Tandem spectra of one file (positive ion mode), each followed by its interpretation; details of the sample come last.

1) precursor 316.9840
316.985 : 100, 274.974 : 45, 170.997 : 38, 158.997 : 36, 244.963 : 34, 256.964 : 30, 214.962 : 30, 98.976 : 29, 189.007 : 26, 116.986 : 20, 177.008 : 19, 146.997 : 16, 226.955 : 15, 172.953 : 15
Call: Reads as inorganic or metal-containing ion. Retention 0.3 min.

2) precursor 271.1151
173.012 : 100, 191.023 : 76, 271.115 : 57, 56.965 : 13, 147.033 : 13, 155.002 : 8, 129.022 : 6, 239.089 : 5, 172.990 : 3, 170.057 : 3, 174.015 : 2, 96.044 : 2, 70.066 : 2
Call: Tentative composition C11H20NaO6+. A better scan would help confirm this. Some main peaks are unassigned, so the spectrum may be mixed. Retention 0.4 min.

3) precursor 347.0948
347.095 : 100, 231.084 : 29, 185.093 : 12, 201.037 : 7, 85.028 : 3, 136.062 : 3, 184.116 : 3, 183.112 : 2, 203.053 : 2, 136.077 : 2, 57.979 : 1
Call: Tentative composition C12H20NaO10+. Retention 0.3 min.
Peak assignments: 85.028 C4H5O2+ | 201.037 C6H10NaO6+ (loss of C6H10O4) | 203.053 C6H12NaO6+ (loss of C6H8O4) | 231.084 C8H16NaO6+ (loss of C4H4O4) | 347.095 C12H20NaO10+ (precursor)

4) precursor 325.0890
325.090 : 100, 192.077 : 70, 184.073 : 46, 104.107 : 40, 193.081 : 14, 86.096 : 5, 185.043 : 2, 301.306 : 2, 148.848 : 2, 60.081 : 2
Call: Low-mass fragments fit 104.107 C5H14NO+, 86.096 C5H12N+. Commonly read as 104.107 (choline), though other structures fit. No confident formula. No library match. Retention 0.4 min.

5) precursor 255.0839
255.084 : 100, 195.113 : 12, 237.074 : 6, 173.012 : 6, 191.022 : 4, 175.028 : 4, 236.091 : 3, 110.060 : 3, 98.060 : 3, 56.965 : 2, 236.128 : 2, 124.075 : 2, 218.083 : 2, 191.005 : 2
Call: Mass differences fit H2O to 237.074. Low-mass fragments fit 110.060 C6H8NO+, 98.060 C5H8NO+. No confident formula. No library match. Retention 0.4 min.

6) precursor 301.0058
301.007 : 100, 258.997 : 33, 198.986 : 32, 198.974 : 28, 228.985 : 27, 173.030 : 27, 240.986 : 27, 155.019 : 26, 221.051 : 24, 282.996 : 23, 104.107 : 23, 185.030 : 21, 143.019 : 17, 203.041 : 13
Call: Mass differences fit H2O to 282.996, C2H4O2 to 240.986. No confident formula. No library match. Retention 0.3 min.

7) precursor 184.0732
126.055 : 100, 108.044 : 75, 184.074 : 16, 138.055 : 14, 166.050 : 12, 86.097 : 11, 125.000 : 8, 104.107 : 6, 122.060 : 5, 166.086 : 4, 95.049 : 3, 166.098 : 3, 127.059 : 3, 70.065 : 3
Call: Ion formula C5H15NO4P+; adduct and structure open. Some main peaks are unassigned, so the spectrum may be mixed. Retention 0.3 min.

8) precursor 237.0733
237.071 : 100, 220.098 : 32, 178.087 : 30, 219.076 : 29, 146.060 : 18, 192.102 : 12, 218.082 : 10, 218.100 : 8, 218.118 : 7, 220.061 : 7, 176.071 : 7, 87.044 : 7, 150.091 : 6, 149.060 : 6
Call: Low-mass fragments fit 87.044 C4H7O2+. No confident formula. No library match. Retention 0.4 min.

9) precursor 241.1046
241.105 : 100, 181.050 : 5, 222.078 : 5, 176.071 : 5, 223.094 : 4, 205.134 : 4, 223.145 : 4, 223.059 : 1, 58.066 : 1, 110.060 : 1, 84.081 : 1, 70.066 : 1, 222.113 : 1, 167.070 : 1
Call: Mass differences fit H2O to 223.094. Low-mass fragments fit 110.060 C6H8NO+, 84.081 C5H10N+, 70.066 C4H8N+, 58.066 C3H8N+. Commonly read as 84.081 (lysine or pipecolate immonium), 70.066 (proline immonium), though other structures fit. No confident formula. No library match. Retention 0.4 min.

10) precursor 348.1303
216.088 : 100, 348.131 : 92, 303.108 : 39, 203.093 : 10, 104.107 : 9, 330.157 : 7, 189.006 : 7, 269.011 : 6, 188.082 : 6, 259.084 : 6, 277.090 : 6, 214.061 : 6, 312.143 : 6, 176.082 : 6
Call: [M+H]+ of C15H17N5O5; probably Kinetin Riboside, OCC1OC(n2cnc3c(NCc4ccco4)ncnc32)C(O)C1O or a near isomer. Retention 0.4 min.
Peak assignments: 176.082 C9H10N3O+ (loss of C6H8N2O4) | 188.082 C10H10N3O+ (loss of C5H8N2O4) | 203.093 C10H11N4O+ (loss of C5H7NO4) | 214.061 C11H8N3O2+ (loss of C4H10N2O3) | 216.088 C10H10N5O+ (loss of C5H8O4) | 303.108 C14H15N4O4+ (loss of CH3NO) | 348.131 C15H18N5O5+ (precursor)
Possible structures for C15H17N5O5 [M+H]+ (probability): Kinetin Riboside, OCC1OC(n2cnc3c(NCc4ccco4)ncnc32)C(O)C1O: 0.46 | CC#Cc1nc(N)c2c(C(N)=O)cn(C3OC(CO)C(O)C3O)c2n1: 0.06 | other: 0.48

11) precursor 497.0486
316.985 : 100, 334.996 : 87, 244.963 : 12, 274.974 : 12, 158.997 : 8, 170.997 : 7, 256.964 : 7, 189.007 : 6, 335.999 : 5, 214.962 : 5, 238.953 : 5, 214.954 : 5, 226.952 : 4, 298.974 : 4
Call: Likely iron adduct ion: FeC18H21N2O11+. Retention 0.3 min.

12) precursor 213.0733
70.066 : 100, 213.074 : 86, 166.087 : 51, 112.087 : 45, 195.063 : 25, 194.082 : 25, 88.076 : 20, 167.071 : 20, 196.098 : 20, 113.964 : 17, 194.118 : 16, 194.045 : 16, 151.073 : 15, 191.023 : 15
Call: Mass differences fit H2O to 195.063. Low-mass fragments fit 70.066 C4H8N+. Commonly read as 70.066 (proline immonium), though other structures fit. No confident formula. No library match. Retention 0.4 min.

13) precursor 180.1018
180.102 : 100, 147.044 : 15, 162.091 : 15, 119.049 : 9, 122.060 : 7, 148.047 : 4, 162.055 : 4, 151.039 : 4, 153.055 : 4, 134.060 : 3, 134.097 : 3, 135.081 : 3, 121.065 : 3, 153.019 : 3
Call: Ion formula C10H14NO2+; adduct and structure open. Retention 0.4 min.
Peak assignments: 119.049 C8H7O+ (loss of C2H7NO) | 121.065 C8H9O+ (loss of C2H5NO) | 122.060 C7H8NO+ (loss of C3H6O) | 134.060 C8H8NO+ (loss of C2H6O) | 134.097 C9H12N+ (loss of CH2O2) | 135.081 C9H11O+ (loss of CH3NO) | 162.091 C10H12NO+ (loss of H2O) | 180.102 C10H14NO2+ (precursor)
Possible structures for C10H13NO2 [M+H]+ (probability): CC(O)=C1CC(=O)C2=C1CCCN2: 0.09 | Maltoxazine, O=C1CCC2=C1N1CCCC1OC2: 0.05 | other: 0.86

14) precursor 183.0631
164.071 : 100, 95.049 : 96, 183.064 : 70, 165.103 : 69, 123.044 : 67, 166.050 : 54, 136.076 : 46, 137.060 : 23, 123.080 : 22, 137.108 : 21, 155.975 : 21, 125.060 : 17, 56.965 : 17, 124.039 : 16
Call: Tentative composition C7H12NaO4+. Another ion of the same compound would help confirm this. Retention 0.4 min.

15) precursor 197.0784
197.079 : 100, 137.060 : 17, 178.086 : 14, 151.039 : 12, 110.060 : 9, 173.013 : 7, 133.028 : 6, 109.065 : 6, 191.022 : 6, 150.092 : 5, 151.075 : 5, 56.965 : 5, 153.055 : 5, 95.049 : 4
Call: Ion formula C8H14NaO4+; adduct and structure open. Another ion of the same compound would help confirm this. Retention 0.4 min.

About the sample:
MS platform: Q Exactive
Run type: blank
Method: C18 RP-UHPLC Q Exactive positive
Project: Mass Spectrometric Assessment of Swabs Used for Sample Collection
